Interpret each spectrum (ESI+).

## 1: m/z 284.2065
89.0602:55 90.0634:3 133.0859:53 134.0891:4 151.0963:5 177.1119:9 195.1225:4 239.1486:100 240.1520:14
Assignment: Mass differences fit C2H7N to 239.1486. Main product ions: 239.1486 C10H23O6+, 133.0859 C6H13O3+, 89.0602 C4H9O2+. Tentatively 3,6,9,12,15-Pentaoxaheptadecan-1-ol, CCOCCOCCOCCOCCOCCO (C12H26O6, [M+NH4]+). Class: Organooxygen compounds. (p = 0.55). tR 73 s.
Candidates for C12H26O6 [M+NH4]+, with the chance of each: 3,6,9,12,15-Pentaoxaheptadecan-1-ol, CCOCCOCCOCCOCCOCCO, p=0.55 | none of these, p=0.45

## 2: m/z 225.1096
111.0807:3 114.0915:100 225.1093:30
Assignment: Best ion formula, uncertain: C10H18NaO4+. A better scan would help confirm this. Much of the strong signal is not assigned to this ion. tR 71 s.

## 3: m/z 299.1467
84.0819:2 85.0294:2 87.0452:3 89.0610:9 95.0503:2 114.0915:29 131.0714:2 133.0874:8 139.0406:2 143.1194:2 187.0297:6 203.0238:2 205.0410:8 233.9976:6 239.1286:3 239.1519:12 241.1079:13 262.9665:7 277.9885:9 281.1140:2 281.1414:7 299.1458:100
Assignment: Composition C13H24NaO6+; not identified further. A better scan would help confirm this. tR 73 s.

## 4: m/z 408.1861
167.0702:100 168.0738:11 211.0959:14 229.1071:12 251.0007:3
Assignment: Peaks explained: 229.1071 C11H17O5+, 211.0959 C11H15O4+, 167.0702 C9H11O3+. Tentatively COc1cc(CC(O)CO)cc(OC)c1OC1OC(CO)C(O)C(O)C1O or a related isomer (C17H26O10, [M+NH4]+). (p = 0.53). tR 71 s.
Candidates for C17H26O10 [M+NH4]+, with the chance of each: COc1cc(CC(O)CO)cc(OC)c1OC1OC(CO)C(O)C(O)C1O, p=0.53 | Todatriol glucoside, COc1cc(CC(O)COC2OC(CO)C(O)C(O)C2O)cc(O)c1OC, p=0.10 | COc1cc(CC(O)COC2OC(CO)C(O)C(O)C2O)cc(OC)c1O, p=0.06 | none of these, p=0.31

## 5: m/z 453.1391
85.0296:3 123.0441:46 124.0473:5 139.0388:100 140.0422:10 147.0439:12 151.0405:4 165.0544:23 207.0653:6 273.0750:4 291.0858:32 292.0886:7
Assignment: Mass differences fit C6H10O5 to 291.0858. Tentatively Catechin 7-O-glucopyranoside, OCC1OC(Oc2cc(O)c3c(c2)OC(c2ccc(O)c(O)c2)C(O)C3)C(O)C(O)C1O or a related isomer (C21H24O11, [M+H]+). Class: Flavonoids. (p = 0.50). tR 74 s.
Candidates for C21H24O11 [M+H]+, with the chance of each: Catechin 7-O-glucopyranoside, OCC1OC(Oc2cc(O)c3c(c2)OC(c2ccc(O)c(O)c2)C(O)C3)C(O)C(O)C1O, p=0.50 | Catechin-5-O-glucoside, OCC1OC(Oc2cc(O)cc3c2CC(O)C(c2ccc(O)c(O)c2)O3)C(O)C(O)C1O, p=0.17 | Catechin 4'-O-glucopyranoside, OCC1OC(Oc2ccc(C3Oc4cc(O)cc(O)c4CC3O)cc2O)C(O)C(O)C1O, p=0.07 | Catechin 3'-glucoside, OCC1OC(Oc2cc(C3Oc4cc(O)cc(O)c4CC3O)ccc2O)C(O)C(O)C1O, p=0.05 | none of these, p=0.21

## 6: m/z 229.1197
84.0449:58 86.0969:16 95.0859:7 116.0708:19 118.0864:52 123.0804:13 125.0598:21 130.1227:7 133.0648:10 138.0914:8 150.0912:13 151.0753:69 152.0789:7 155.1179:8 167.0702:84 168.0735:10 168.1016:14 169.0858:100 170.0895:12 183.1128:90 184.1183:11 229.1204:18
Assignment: By mass alone: 155.1179 C8H15N2O+, 150.0912 C9H12NO+, 138.0914 C8H12NO+, 125.0598 C7H9O2+, 118.0864 C5H12NO2+, 116.0708 C5H10NO2+, 86.0969 C5H12N+, 84.0449 C4H6NO+. Often a marker: 86.0969 (leucine or isoleucine immonium), 84.0449 (glutamate or glutamine fragment); isomers are possible. Formula: undetermined. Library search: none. tR 68 s.

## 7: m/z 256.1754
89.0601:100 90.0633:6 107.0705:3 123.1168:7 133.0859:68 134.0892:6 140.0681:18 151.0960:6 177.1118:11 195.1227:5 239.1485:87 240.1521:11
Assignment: Mass differences fit NH3 to 239.1485. [M+NH4]+ of C10H22O6, probably pentaethylene glycol, OCCOCCOCCOCCOCCO. Class: Organooxygen compounds. (p = 0.82). tR 72 s.
Candidates for C10H22O6 [M+NH4]+, with the chance of each: pentaethylene glycol, OCCOCCOCCOCCOCCO, p=0.82 | none of these, p=0.18

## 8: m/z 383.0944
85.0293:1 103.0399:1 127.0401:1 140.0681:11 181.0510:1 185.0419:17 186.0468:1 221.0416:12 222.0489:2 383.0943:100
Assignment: Mass differences fit C6H10O5 to 221.0416. Fragments: 221.0416 C9H10NaO5+, 185.0419 C6H10NaO5+. Likely COc1cc(C(=O)OC2OC(CO)C(O)C(O)C2O)cc(O)c1OC or a close isomer (C15H20O10, [M+Na]+). (p = 0.85). tR 76 s.
Candidates for C15H20O10 [M+Na]+, with the chance of each: Benzoic acid + 1O, 2MeO, O-Hex, COc1cc(C(=O)OC2OC(CO)C(O)C(O)C2O)cc(OC)c1O, p=0.11 | Glucosyringic acid, COc1cc(C(=O)O)cc(OC)c1OC1OC(CO)C(O)C(O)C1O, p=0.10 | COc1cc(C(=O)OC2OC(CO)C(O)C(O)C2O)cc(O)c1OC, p=0.06 | none of these, p=0.73

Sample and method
Mass spectrometer: Orbitrap (Q-Exactive)
Study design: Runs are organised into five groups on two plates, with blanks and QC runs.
Run type: blank
